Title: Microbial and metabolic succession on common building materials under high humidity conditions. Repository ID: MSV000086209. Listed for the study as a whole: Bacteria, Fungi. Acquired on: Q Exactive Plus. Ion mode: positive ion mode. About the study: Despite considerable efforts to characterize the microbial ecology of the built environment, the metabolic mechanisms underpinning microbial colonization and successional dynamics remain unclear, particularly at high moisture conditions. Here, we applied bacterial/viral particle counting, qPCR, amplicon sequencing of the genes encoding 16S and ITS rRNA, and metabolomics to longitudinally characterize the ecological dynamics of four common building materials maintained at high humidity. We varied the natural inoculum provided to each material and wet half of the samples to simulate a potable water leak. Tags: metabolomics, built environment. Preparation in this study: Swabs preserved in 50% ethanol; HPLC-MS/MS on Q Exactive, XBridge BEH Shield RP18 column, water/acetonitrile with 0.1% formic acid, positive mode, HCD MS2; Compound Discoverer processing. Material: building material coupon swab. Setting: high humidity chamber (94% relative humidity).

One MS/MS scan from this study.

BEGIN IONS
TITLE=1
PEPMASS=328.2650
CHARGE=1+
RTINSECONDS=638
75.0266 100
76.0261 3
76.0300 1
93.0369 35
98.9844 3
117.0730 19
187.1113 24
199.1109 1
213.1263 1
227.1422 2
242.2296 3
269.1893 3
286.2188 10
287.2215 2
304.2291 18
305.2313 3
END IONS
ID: Precursor loses C3H6 to 286.2188. Tentative formulas, best first: C19H38NOS+ 0.13. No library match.
